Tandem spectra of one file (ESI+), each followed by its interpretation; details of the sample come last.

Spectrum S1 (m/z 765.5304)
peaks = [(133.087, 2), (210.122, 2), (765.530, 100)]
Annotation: Best ion formula, uncertain: C38H78NaO13+. Another ion of the same compound would help confirm this. It comes off at 9.3 min.

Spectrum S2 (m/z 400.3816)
peaks = [(311.297, 100, "C20H39O2+ (C4H11NO lost)"), (311.875, 4), (312.298, 49), (313.301, 4), (400.380, 21, "C24H50NO3+ (precursor)")]
Annotation: [M]+ of C24H50NO3; a weak lead is 2-hydroxyethyl-dimethyl-(2-octadecanoyloxyethyl)azanium, CCCCCCCCCCCCCCCCCC(=O)OCC[N+](C)(C)CCO or something close to it. It comes off at 9.0 min.
Possible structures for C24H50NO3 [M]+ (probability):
2-hydroxyethyl-dimethyl-(2-octadecanoyloxyethyl)azanium, CCCCCCCCCCCCCCCCCC(=O)OCC[N+](C)(C)CCO: 59%
other: 41%

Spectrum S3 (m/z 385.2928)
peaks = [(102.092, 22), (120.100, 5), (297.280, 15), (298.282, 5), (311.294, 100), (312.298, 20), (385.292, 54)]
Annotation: Losses from the precursor: C2H2O3 to 311.294. Low-mass fragments fit 120.100 C5H14NO2+. It comes off at 8.8 min.

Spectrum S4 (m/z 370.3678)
peaks = [(283.261, 9, "C18H35O2+ (C5H13N lost)"), (311.294, 100, "C20H39O2+ (C3H9N lost)"), (312.298, 18), (313.303, 6), (370.367, 10, "C23H48NO2+ (precursor)")]
Annotation: Likely Choline stearate, CCCCCCCCCCCCCCCCCC(=O)OCC[N+](C)(C)C or a close isomer (C23H48NO2, [M]+). Class: Organonitrogen compounds. It comes off at 9.3 min.
Possible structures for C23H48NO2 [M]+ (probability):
Choline stearate, CCCCCCCCCCCCCCCCCC(=O)OCC[N+](C)(C)C: 80%
other: 20%

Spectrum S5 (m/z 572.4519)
peaks = [(215.127, 100, "C11H19O4+"), (216.132, 18), (283.170, 6, "C19H23O2+"), (283.263, 78, "C18H35O2+"), (284.267, 17), (285.271, 5), (572.448, 23, "C32H62NO7+ (precursor)")]
Annotation: Best ion formula, uncertain: C32H62NO7+. It comes off at 8.7 min.
Possible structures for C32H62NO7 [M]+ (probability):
CCCCCCCCCCCCCCCC(=O)OCC[N+](C)(CCO)CCOC(=O)CCCCCCCC(=O)O (in silico): 14%
other: 86%

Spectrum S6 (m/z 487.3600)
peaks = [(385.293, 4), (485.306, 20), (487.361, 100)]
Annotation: Best ion formula, uncertain: C25H52NaO7+. Another ion of the same compound would help confirm this. It comes off at 8.9 min.

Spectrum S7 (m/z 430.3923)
peaks = [(311.297, 100, "C20H39O2+"), (312.299, 31), (313.301, 3), (430.390, 15, "C25H52NO4+ (precursor)")]
Annotation: [M]+ of C25H52NO4; a weak lead is bis(2-hydroxyethyl)-methyl-(2-octadecanoyloxyethyl)azanium, CCCCCCCCCCCCCCCCCC(=O)OCC[N+](C)(CCO)CCO or something close to it. It comes off at 8.8 min.
Possible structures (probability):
bis(2-hydroxyethyl)-methyl-(2-octadecanoyloxyethyl)azanium, CCCCCCCCCCCCCCCCCC(=O)OCC[N+](C)(CCO)CCO as [M]+: 62%
2-(2-prop-2-enoxyethoxy)ethyl octadecanoate, C=CCOCCOCCOC(=O)CCCCCCCCCCCCCCCCC as [M+NH4]+: 4%
2-[2-[2-(methylamino)ethoxy]ethoxy]ethyl octadecanoate, CCCCCCCCCCCCCCCCCC(=O)OCCOCCOCCNC as [M+H]+: 3%
other: 31%

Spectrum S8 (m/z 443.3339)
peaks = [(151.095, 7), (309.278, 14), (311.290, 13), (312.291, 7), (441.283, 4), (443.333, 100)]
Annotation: Best ion formula, uncertain: C23H48NaO6+. Another ion of the same compound would help confirm this. It comes off at 8.9 min.

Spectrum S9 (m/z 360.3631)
peaks = [(91.054, 14, "C7H7+"), (92.061, 3), (268.300, 100, "C18H38N+ (C7H8 lost)"), (269.303, 16), (311.350, 3), (340.359, 7), (360.363, 86, "C25H46N+ (precursor)")]
Annotation: Likely Cetalkonium, CCCCCCCCCCCCCCCC[N+](C)(C)Cc1ccccc1 or a close isomer (C25H46N, [M]+). It comes off at 9.0 min.
Possible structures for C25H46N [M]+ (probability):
Cetalkonium, CCCCCCCCCCCCCCCC[N+](C)(C)Cc1ccccc1: 83%
other: 17%

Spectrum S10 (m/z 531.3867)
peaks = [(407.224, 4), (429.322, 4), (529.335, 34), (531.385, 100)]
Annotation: Best ion formula, uncertain: C27H56NaO8+. Another ion of the same compound would help confirm this. It comes off at 8.8 min.

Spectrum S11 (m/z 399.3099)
peaks = [(311.295, 18, "C20H39O2+ (CH5NaO3 lost)"), (312.297, 4), (313.297, 1), (399.309, 100, "C21H44NaO5+ (precursor)")]
Annotation: [M+Na]+ of C21H44O5; a weak lead is 2-[2-[2-(2-tridecan-7-yloxyethoxy)ethoxy]ethoxy]ethanol, CCCCCCC(CCCCCC)OCCOCCOCCOCCO or something close to it. Class: Organooxygen compounds. Another ion of the same compound would help confirm this. It comes off at 9.2 min.

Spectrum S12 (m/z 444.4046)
peaks = [(311.295, 100, "C20H39O2+"), (312.298, 19), (313.301, 3), (444.404, 10, "C26H54NO4+ (precursor)")]
Annotation: Best ion formula, uncertain: C26H54NO4+. It comes off at 9.3 min.
Possible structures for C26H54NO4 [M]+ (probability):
CCCCCCCCCCCCCCCCCC(=O)OCC[N+](C)(C)CCOCCO (in silico): 11%
other: 89%

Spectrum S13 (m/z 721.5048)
peaks = [(133.087, 2), (177.111, 2), (221.127, 1), (283.260, 5, "C18H35O2+"), (333.185, 2), (721.506, 100, "C36H74NaO12+ (precursor)")]
Annotation: Ion C36H74NaO12+, likely [M+Na]+ of C36H74O12; structure open. Another ion of the same compound would help confirm this. It comes off at 9.4 min.

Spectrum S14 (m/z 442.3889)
peaks = [(107.084, 2), (109.100, 3), (135.120, 2), (309.279, 100, "C20H37O2+"), (310.282, 29), (311.286, 3), (323.295, 4, "C21H39O2+"), (324.315, 3), (442.387, 11, "C26H52NO4+ (precursor)")]
Annotation: Best ion formula, uncertain: C26H52NO4+. A better scan would help confirm this. It comes off at 8.7 min.

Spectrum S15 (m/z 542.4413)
peaks = [(171.102, 5, "C9H15O3+"), (215.128, 72, "C11H19O4+"), (216.132, 13), (283.264, 100, "C18H35O2+"), (284.267, 19), (285.274, 4), (542.440, 28, "C31H60NO6+ (precursor)")]
Annotation: Best ion formula, uncertain: C31H60NO6+. It comes off at 8.8 min.
Possible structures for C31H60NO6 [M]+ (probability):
CCCCCCCCCCCCCCCC(=O)OCC[N+](C)(C)CCOC(=O)CCCCCCCC(=O)O (in silico): 15%
other: 85%

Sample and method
Species named by the depositors: Homo sapiens
Instrument: maXis
Material: child mattress dust
Health: no asthma
Project: Mattress Dust
Keywords: asthma
